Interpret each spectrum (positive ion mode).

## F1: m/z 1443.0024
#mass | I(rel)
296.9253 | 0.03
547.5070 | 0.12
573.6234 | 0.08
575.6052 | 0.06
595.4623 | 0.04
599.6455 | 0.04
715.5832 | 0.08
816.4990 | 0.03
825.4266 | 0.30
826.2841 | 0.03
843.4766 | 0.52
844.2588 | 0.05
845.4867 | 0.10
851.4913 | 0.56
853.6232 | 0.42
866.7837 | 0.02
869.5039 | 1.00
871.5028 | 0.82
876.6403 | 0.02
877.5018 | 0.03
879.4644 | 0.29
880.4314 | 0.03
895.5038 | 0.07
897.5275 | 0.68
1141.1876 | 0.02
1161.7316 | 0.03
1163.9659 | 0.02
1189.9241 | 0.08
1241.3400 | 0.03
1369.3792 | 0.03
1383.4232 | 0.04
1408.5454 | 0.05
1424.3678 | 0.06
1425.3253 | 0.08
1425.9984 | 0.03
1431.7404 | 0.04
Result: Best ion formula, uncertain: C79H146NO17P2+. Some main peaks are unassigned, so the spectrum may be mixed. Eluted at 3904 s.

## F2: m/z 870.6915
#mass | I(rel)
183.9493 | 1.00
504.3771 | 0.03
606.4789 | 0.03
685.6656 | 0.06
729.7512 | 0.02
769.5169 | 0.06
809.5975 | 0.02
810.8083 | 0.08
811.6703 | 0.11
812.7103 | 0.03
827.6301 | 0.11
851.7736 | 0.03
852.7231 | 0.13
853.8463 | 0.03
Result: Best ion formula, uncertain: C50H97NO8P+. Some main peaks are unassigned, so the spectrum may be mixed. Eluted at 3882 s.

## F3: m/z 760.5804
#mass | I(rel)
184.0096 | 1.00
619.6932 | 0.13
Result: Best ion formula, uncertain: C42H83NO8P+. Eluted at 3858 s.

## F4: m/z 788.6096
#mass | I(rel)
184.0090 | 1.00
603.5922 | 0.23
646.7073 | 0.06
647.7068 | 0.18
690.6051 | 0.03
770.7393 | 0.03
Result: Best ion formula, uncertain: C44H87NO8P+. This scan alone may not settle the call. Eluted at 3845 s.

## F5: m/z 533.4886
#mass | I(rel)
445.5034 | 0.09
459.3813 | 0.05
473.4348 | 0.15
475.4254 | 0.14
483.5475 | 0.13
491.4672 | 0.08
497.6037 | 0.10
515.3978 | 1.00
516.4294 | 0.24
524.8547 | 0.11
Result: Best ion formula, uncertain: C33H66NaO3+. Another ion of the same compound would help confirm this. Eluted at 3906 s.

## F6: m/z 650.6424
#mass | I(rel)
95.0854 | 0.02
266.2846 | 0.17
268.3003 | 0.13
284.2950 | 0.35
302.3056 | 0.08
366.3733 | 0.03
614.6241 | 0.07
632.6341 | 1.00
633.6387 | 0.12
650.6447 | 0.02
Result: A weak lead: Cer 42:1;O2, C42H83NO3, [M+H]+. (p = 0.67). Eluted at 3864 s.
Peaks:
- m/z 266.2846 C18H36N+
- m/z 268.3003 C18H38N+
- m/z 284.2950 C18H38NO+
- m/z 302.3056 C18H40NO2+
- m/z 614.6241 C42H80NO+ (2 H2O lost)
- m/z 632.6341 C42H82NO2+ (H2O lost)
- m/z 650.6447 precursor

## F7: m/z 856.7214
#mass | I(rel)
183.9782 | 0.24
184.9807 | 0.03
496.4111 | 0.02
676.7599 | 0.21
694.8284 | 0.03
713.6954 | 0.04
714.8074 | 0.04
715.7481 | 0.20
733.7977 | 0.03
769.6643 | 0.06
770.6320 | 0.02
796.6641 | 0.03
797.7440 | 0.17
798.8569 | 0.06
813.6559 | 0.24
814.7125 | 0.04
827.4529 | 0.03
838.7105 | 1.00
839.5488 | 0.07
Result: A weak lead: HexCer 44:0;O4, C50H99NO10, [M+H-H2O]+. Eluted at 3872 s.

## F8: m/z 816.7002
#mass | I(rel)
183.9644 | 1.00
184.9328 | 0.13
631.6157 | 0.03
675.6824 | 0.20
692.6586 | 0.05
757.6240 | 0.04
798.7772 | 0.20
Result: Best ion formula, uncertain: C47H96N2O6P+. The selected precursor is its M+1 isotope peak. Eluted at 3889 s.

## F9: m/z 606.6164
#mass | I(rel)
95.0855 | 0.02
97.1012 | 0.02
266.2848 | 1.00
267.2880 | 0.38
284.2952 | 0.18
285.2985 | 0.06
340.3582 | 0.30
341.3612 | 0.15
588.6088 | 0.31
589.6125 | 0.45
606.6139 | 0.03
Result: Likely formula C40H79NO2 ([M+H]+, ion C40H80NO2+). (p = 0.89). Eluted at 3850 s.
Ranked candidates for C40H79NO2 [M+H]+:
- N-[(E,2S,3R)-3-hydroxyoctadec-4-en-2-yl]docosanamide, CCCCCCCCCCCCCC=CC(O)C(C)NC(=O)CCCCCCCCCCCCCCCCCCCCC, p=0.30
- not listed, p=0.70
Peaks:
- m/z 266.2848 C18H36N+
- m/z 284.2952 C18H38NO+
- m/z 340.3582 C22H46NO+
- m/z 588.6088 C40H78NO+ (H2O lost)
- m/z 606.6139 precursor

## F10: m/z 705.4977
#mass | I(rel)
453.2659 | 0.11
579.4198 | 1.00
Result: Best ion formula, uncertain: C45H70O4P+. This scan alone may not settle the call. Some main peaks are unassigned, so the spectrum may be mixed. Eluted at 3897 s.

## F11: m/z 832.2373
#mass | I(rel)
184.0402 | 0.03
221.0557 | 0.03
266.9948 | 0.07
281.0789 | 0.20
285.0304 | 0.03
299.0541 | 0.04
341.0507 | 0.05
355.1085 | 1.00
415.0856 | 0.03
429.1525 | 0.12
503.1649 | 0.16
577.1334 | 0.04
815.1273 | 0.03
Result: Likely siloxane background ion. This scan alone may not settle the call. (p = 0.93). Eluted at 3909 s.

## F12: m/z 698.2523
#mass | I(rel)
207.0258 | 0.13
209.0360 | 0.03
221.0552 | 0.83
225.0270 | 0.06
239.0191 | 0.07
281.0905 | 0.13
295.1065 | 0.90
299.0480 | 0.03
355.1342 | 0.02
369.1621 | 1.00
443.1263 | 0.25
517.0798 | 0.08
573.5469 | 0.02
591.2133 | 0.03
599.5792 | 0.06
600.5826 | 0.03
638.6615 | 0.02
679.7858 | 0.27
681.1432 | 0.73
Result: Likely siloxane background ion. This scan alone may not settle the call. (p = 0.93). Eluted at 3842 s.

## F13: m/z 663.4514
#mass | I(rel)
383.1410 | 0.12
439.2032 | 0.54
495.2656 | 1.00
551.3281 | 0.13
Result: Likely Tris(2,4-di-tert-butylphenyl)phosphate, CC(C)(C)c1ccc(OP(=O)(Oc2ccc(C(C)(C)C)cc2C(C)(C)C)Oc2ccc(C(C)(C)C)cc2C(C)(C)C)c(C(C)(C)C)c1 or a close isomer (C42H63O4P, [M+H]+). Class: Organic phosphoric acids and derivatives. (p = 0.83). Eluted at 3884 s.
Ranked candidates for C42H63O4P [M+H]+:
- Tris(2,4-di-tert-butylphenyl)phosphate, CC(C)(C)c1ccc(OP(=O)(Oc2ccc(C(C)(C)C)cc2C(C)(C)C)Oc2ccc(C(C)(C)C)cc2C(C)(C)C)c(C(C)(C)C)c1, p=0.43
- tris(3,5-ditert-butylphenyl) phosphate, CC(C)(C)c1cc(OP(=O)(Oc2cc(C(C)(C)C)cc(C(C)(C)C)c2)Oc2cc(C(C)(C)C)cc(C(C)(C)C)c2)cc(C(C)(C)C)c1, p=0.03
- not listed, p=0.54
Peaks:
- m/z 383.1410 C22H24O4P+
- m/z 439.2032 C26H32O4P+
- m/z 495.2656 C30H40O4P+
- m/z 551.3281 C34H48O4P+

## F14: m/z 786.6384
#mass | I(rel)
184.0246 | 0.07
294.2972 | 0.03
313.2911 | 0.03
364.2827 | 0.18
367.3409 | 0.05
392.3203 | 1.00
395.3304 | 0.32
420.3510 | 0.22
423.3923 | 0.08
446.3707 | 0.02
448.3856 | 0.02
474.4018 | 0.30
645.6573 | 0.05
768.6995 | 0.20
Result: The ion is C45H89NO7P+. Class: Glycerophospholipids. This scan alone may not settle the call. (p = 0.95). Eluted at 3895 s.
Peaks:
- m/z 645.6573 C44H85O2+

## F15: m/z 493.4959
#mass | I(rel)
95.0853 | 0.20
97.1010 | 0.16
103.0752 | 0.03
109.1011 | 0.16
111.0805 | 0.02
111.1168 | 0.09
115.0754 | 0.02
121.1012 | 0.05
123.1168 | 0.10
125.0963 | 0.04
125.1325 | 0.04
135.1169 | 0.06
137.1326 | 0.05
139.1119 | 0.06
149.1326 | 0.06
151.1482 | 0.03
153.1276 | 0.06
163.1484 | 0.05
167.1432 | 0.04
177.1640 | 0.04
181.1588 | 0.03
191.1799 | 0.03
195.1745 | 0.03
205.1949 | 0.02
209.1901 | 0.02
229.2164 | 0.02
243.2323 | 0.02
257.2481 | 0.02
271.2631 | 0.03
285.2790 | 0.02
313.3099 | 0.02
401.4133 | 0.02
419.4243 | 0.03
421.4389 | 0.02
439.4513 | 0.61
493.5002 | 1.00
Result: Best ion formula, uncertain: C33H65O2+. This scan alone may not settle the call. (p = 0.73). Eluted at 3904 s.
Peaks:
- m/z 95.0853 C7H11+
- m/z 97.1010 C7H13+
- m/z 103.0752 C5H11O2+
- m/z 109.1011 C8H13+
- m/z 111.0805 C7H11O+
- m/z 111.1168 C8H15+
- m/z 121.1012 C9H13+
- m/z 123.1168 C9H15+
- m/z 125.0963 C8H13O+
- m/z 125.1325 C9H17+
- m/z 135.1169 C10H15+
- m/z 137.1326 C10H17+
- m/z 139.1119 C9H15O+
- m/z 149.1326 C11H17+
- m/z 151.1482 C11H19+
- m/z 153.1276 C10H17O+
- m/z 163.1484 C12H19+
- m/z 167.1432 C11H19O+
- m/z 177.1640 C13H21+
- m/z 181.1588 C12H21O+
- m/z 191.1799 C14H23+
- m/z 195.1745 C13H23O+
- m/z 271.2631 C17H35O2+
- m/z 419.4243 C29H55O+ (C4H10O lost)
- m/z 439.4513 C29H59O2+ (C4H6 lost)
- m/z 493.5002 precursor

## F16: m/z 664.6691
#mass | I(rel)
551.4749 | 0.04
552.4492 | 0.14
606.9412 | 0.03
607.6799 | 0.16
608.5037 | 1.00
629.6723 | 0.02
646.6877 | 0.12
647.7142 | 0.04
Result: Likely inorganic or metal-containing ion. (p = 0.65). Eluted at 3852 s.

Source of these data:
Organism: Homo sapiens
Acquired on: LTQ Orbitrap Velos
Method: lipidomics, positive mode
Treatment: icMERS-CoV infection
Material: Calu-3 2B4 cells
Time: 3 hours
Data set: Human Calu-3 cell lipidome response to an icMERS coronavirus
